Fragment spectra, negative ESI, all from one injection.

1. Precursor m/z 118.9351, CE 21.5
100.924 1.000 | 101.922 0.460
Reads as inorganic or metal-containing ion. This scan alone may not settle the call. Estimated probability 0.78. The spectrum may be mixed. tR 9.2 min.

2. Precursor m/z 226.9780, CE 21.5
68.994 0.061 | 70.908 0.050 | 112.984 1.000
Reads as inorganic or metal-containing ion. This scan alone may not settle the call. Estimated probability 0.78. tR 9.1 min.

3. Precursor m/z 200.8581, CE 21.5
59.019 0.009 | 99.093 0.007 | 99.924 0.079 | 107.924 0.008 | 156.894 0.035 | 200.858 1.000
Reads as inorganic or metal-containing ion. This scan alone may not settle the call. Estimated probability 0.78. tR 9.1 min.

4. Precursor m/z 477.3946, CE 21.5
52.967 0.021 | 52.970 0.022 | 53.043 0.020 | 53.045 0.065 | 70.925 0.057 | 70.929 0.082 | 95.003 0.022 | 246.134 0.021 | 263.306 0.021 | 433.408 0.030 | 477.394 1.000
Ion formula probably C30H53O4-. This scan alone may not settle the call. tR 9.2 min.

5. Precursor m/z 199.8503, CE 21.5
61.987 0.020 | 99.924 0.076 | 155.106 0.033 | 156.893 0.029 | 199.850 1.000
Reads as inorganic or metal-containing ion. Estimated probability 0.65. tR 9.1 min.

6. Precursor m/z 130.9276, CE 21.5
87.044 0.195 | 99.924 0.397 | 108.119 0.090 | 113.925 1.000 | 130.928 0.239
Reads as inorganic or metal-containing ion. Estimated probability 0.80. tR 9.1 min.

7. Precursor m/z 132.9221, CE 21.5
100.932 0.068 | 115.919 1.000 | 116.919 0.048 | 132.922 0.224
Reads as inorganic or metal-containing ion. This scan alone may not settle the call. Estimated probability 0.78. tR 9.2 min.

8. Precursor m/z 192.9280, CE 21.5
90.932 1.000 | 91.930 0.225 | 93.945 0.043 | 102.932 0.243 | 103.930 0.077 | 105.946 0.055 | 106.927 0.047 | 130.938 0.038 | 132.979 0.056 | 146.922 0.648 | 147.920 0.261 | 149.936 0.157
Reads as inorganic or metal-containing ion. Estimated probability 0.80. tR 9.1 min.

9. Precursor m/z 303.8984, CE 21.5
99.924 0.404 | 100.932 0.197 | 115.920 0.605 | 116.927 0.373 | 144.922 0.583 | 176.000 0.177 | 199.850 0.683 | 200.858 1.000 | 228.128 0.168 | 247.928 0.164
Reads as inorganic or metal-containing ion. Estimated probability 0.80. tR 9.0 min.

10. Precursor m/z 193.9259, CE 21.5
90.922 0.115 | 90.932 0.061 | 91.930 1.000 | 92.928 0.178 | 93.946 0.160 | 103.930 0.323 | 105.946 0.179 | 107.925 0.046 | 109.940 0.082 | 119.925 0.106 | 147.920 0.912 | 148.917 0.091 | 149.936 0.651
Reads as inorganic or metal-containing ion. Estimated probability 0.80. tR 9.1 min.

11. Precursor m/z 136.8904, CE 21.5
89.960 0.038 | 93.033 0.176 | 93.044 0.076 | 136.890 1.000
Reads as inorganic or metal-containing ion. This scan alone may not settle the call. Estimated probability 0.78. tR 9.2 min.

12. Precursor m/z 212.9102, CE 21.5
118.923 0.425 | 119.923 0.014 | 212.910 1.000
Reads as inorganic or metal-containing ion. Estimated probability 0.80. tR 9.2 min.

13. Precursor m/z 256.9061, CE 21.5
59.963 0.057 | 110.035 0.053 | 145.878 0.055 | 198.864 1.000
Reads as inorganic or metal-containing ion. Estimated probability 0.65. tR 9.2 min.

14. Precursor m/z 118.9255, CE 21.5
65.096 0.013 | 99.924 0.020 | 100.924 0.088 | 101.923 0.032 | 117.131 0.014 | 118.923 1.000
Reads as inorganic or metal-containing ion. Estimated probability 0.65. The spectrum may be mixed. tR 9.1 min.

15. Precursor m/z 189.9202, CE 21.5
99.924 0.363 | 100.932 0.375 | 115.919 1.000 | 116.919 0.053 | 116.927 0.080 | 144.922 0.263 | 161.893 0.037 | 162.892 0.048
Reads as inorganic or metal-containing ion. Estimated probability 0.80. tR 9.2 min.

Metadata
Organism: Solanum lycopersicum
MS platform: Thermo Q Exactive Plus Orbitrap
Strain: Moneymaker
Method: C30 reversed phase, negative mode
Treatment: hypoxia (48 h waterlogging)
Extract: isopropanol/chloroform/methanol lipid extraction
Material: roots
This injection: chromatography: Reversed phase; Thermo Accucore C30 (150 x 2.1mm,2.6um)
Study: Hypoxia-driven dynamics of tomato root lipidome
